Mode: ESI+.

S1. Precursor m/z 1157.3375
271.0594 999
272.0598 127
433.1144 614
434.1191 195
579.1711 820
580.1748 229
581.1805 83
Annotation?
Tentative composition C54H61O28+. tR 163 s.
Fragment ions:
  433.1144: C21H21O10+
  271.0594: C15H11O5+

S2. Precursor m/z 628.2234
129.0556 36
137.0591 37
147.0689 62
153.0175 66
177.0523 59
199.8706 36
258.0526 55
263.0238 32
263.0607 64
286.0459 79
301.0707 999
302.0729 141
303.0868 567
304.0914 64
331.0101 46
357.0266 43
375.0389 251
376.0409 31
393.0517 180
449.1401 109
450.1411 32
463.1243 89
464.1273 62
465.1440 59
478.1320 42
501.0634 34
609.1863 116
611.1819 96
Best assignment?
C28H38NO15+; most likely C28H34O15 as [M+NH4]+. No structure assigned. tR 171 s.
Fragment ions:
  463.1243: C22H23O11+ (loss of C6H15NO4)
  393.0517: C13H15NO13+•
  375.0389: C10H15O15+
  303.0868: C16H15O6+
  301.0707: C16H13O6+
  263.0607: C6H15O11+
  153.0175: C7H5O4+

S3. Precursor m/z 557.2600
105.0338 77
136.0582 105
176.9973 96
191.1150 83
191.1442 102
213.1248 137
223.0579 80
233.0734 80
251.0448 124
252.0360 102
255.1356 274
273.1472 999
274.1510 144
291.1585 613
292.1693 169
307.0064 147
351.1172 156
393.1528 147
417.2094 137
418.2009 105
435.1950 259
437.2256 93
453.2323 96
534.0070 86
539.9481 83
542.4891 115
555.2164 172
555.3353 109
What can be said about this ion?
The ion is C27H41O12+. A better scan would help confirm this. tR 209 s.

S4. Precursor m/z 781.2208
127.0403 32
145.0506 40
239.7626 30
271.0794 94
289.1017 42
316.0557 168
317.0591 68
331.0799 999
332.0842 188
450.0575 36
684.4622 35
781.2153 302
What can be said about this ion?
Tentative composition C35H41O20+. tR 225 s.
Fragment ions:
  781.2153: C35H41O20+ (precursor)
  331.0799: C17H15O7+
  289.1017: C23H13+

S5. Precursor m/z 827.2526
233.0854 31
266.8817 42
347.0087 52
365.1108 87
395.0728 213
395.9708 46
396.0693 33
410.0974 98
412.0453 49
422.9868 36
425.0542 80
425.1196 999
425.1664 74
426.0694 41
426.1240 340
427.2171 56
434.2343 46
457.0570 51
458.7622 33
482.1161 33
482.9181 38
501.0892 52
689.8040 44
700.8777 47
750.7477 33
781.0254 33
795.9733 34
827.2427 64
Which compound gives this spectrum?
Tentative composition C42H44NaO16+. This ion alone may not settle the call. tR 316 s.
Fragment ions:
  827.2427: C42H44NaO16+ (precursor)
  501.0892: C20H21O15+
  425.1664: C17H29O12+
  425.1196: C21H22NaO8+
  395.0728: C19H16NaO8+

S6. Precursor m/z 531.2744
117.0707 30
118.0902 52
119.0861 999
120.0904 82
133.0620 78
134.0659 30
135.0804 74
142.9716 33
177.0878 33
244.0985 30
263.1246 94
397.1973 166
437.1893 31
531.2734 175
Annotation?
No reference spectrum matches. Formula: undetermined. By mass alone: 135.0804 C9H11O+, 119.0861 C9H11+. tR 366 s.

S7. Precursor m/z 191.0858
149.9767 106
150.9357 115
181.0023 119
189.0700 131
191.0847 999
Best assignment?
Tentative composition C15H11+. tR 418 s.

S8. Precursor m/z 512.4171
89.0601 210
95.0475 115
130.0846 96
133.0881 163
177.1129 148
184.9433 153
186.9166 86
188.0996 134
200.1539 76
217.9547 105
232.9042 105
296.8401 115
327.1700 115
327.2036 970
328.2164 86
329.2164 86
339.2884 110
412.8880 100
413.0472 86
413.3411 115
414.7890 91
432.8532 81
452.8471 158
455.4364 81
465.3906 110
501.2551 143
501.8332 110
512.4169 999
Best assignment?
Tentative composition C26H58NO8+. tR 495 s.

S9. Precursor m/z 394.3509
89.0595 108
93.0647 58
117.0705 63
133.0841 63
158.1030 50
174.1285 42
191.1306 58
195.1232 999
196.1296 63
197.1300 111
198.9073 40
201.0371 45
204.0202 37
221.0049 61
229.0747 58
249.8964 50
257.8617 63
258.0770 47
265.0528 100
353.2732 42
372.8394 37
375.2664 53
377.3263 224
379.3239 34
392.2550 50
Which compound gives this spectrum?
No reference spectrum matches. Formula: undetermined. By mass alone: 117.0705 C9H9+, 89.0595 C4H9O2+. tR 531 s.

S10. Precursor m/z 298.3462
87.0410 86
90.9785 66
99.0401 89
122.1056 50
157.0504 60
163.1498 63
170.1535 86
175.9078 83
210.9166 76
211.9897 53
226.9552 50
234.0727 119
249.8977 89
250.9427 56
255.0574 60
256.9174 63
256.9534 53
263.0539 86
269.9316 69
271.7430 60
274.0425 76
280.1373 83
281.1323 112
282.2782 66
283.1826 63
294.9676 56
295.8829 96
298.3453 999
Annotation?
Tentative composition C20H44N+. A better scan would help confirm this. tR 536 s.

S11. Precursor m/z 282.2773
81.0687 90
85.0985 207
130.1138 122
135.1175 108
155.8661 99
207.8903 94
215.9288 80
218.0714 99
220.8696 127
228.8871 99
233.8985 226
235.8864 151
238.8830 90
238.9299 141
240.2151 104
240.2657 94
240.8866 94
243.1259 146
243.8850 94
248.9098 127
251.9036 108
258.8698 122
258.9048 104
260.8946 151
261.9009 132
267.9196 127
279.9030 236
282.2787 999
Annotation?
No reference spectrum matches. Formula: undetermined. Neutral losses: C2H2O to 240.2657. tR 653 s.

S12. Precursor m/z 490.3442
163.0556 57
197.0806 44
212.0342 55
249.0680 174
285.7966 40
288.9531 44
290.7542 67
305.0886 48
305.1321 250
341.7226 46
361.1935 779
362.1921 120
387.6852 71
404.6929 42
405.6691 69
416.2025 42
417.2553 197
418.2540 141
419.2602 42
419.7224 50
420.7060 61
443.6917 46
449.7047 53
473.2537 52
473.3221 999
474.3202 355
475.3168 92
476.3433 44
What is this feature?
Tentative composition C29H49NO3P+. This ion alone may not settle the call. tR 689 s.

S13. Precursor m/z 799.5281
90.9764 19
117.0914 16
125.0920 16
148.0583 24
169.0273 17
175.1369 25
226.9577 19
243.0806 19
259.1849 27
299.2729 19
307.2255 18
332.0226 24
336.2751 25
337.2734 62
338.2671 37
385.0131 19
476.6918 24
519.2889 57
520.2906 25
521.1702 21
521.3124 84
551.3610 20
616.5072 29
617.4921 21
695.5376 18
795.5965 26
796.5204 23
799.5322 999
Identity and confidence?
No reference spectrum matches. Formula: undetermined. By mass alone: 117.0914 C6H13O2+. tR 751 s.

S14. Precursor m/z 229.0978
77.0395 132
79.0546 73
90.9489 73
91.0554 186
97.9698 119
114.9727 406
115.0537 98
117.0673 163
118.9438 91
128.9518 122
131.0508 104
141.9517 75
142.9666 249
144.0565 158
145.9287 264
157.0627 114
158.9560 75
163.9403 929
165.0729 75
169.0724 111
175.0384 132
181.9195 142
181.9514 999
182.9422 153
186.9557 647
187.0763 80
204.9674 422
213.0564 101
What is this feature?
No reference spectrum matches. Formula: undetermined. By mass alone: 115.0537 C9H7+, 79.0546 C6H7+. tR 899 s.

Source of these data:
Organism: Citrus sinensis
Acquired on: maXis 4G
Study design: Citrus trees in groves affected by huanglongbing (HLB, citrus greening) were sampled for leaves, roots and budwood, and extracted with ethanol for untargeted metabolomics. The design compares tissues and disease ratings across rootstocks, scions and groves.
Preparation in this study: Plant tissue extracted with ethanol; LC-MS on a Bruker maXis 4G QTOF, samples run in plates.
Genotype: rootstock: Swingle
Health: Sick
Strain: Hamlin
Material: Leaf
Hlb disease rating: 3
Data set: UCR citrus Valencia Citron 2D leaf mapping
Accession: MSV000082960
